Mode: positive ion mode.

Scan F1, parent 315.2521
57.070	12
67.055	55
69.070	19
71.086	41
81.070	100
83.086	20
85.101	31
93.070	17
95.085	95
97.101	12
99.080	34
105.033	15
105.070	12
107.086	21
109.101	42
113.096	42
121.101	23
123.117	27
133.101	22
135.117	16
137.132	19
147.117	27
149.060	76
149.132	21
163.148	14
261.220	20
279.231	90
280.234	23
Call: A weak lead: FA 18:1;O2, C18H34O4, [M+H]+. Estimated probability 0.51. RT 4.8 min.
Annotated peaks: 57.070 C4H9+; 67.055 C5H7+; 69.070 C5H9+; 71.086 C5H11+; 81.070 C6H9+; 83.086 C6H11+; 85.101 C6H13+; 93.070 C7H9+; 95.085 C7H11+; 97.101 C7H13+; 99.080 C6H11O+; 105.033 C7H5O+; 105.070 C8H9+; 107.086 C8H11+; 109.101 C8H13+; 113.096 C7H13O+; 121.101 C9H13+; 123.117 C9H15+; 133.101 C10H13+; 135.117 C10H15+; 137.132 C10H17+; 147.117 C11H15+; 149.132 C11H17+; 163.148 C12H19+; 261.220 C18H29O+; 279.231 C18H31O2+

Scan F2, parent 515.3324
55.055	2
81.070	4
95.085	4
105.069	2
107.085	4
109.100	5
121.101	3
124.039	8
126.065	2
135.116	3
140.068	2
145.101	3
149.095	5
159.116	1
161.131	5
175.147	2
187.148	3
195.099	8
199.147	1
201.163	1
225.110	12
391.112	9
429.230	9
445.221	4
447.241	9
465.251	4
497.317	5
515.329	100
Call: By mass alone: 159.116 C12H15+, 145.101 C11H13+, 121.101 C9H13+, 107.085 C8H11+, 105.069 C8H9+, 95.085 C7H11+, 81.070 C6H9+, 55.055 C4H7+. RT 4.8 min.

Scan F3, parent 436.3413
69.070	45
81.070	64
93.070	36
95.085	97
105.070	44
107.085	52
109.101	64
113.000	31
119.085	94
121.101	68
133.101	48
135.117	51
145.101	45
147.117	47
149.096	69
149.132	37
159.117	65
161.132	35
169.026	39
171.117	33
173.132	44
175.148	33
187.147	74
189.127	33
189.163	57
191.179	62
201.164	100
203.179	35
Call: C26H46NO4+; most likely C26H42O4 as [M+NH4]+. No structure assigned. A better scan would help confirm this. Estimated probability 0.82. RT 5.0 min.
Candidates for C26H42O4 [M+NH4]+, with the chance of each: Maxacalcitol, C=C1C(=CC=C2CCCC3(C)C2CCC3C(C)OCCC(C)(C)O)CC(O)CC1O: 0.29; something else: 0.71
Annotated peaks: 69.070 C5H9+; 81.070 C6H9+; 93.070 C7H9+; 95.085 C7H11+; 105.070 C8H9+; 107.085 C8H11+; 109.101 C8H13+; 119.085 C9H11+; 121.101 C9H13+; 133.101 C10H13+; 135.117 C10H15+; 145.101 C11H13+; 147.117 C11H15+; 149.096 C10H13O+; 149.132 C11H17+; 159.117 C12H15+; 161.132 C12H17+; 171.117 C13H15+; 173.132 C13H17+; 175.148 C13H19+; 187.147 C14H19+; 189.127 C13H17O+; 189.163 C14H21+; 191.179 C14H23+; 201.164 C15H21+; 203.179 C15H23+

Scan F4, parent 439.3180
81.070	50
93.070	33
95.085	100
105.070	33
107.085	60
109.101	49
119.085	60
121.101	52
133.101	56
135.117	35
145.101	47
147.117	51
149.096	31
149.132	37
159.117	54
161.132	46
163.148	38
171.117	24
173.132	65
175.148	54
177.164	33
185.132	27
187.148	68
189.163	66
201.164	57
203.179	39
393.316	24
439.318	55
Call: Candidate ion formulas, none certain: C24H43N2O5+ (score 0.17, explains 100%). By mass alone: 173.132 C13H17+, 171.117 C13H15+, 163.148 C12H19+, 161.132 C12H17+, 159.117 C12H15+, 149.132 C11H17+, 147.117 C11H15+, 145.101 C11H13+, 135.117 C10H15+, 133.101 C10H13+, 121.101 C9H13+, 119.085 C9H11+, 109.101 C8H13+, 107.085 C8H11+, 105.070 C8H9+, 95.085 C7H11+, 93.070 C7H9+, 81.070 C6H9+. RT 4.4 min.

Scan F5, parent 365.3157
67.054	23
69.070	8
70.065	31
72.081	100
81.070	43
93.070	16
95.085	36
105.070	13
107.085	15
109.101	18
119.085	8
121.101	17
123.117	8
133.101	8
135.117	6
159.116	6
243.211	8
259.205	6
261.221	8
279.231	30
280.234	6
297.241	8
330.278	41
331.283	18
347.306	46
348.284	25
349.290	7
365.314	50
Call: Ion formula probably C22H41N2O2+. Estimated probability 0.83. RT 4.4 min.
Annotated peaks: 67.054 C5H7+; 69.070 C5H9+; 70.065 C4H8N+; 72.081 C4H10N+; 81.070 C6H9+; 93.070 C7H9+; 95.085 C7H11+; 105.070 C8H9+; 107.085 C8H11+; 109.101 C8H13+; 119.085 C9H11+; 121.101 C9H13+; 123.117 C9H15+; 133.101 C10H13+; 135.117 C10H15+; 159.116 C12H15+; 261.221 C18H29O+; 279.231 C18H31O2+; 330.278 C22H36NO+; 347.306 C22H39N2O+; 365.314 precursor

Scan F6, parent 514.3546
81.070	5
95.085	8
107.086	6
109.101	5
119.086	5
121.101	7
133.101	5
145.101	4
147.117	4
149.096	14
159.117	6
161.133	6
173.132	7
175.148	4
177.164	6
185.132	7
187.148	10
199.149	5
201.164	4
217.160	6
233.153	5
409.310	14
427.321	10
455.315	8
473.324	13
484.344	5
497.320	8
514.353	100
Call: Ion formula probably C28H52NO5S+. A better scan would help confirm this. Estimated probability 0.77. RT 4.6 min.
Annotated peaks: 81.070 C6H9+; 95.085 C7H11+; 107.086 C8H11+; 109.101 C8H13+; 119.086 C9H11+; 121.101 C9H13+; 133.101 C10H13+; 145.101 C11H13+; 147.117 C11H15+; 149.096 C10H13O+; 159.117 C12H15+; 161.133 C12H17+; 173.132 C13H17+; 175.148 C13H19+; 177.164 C13H21+; 185.132 C14H17+; 187.148 C14H19+; 199.149 C15H19+; 201.164 C15H21+; 217.160 C15H21O+; 233.153 C15H21O2+; 484.344 C27H50NO4S+; 514.353 precursor

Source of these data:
Source: Mus musculus
MS platform: Q Exactive
Run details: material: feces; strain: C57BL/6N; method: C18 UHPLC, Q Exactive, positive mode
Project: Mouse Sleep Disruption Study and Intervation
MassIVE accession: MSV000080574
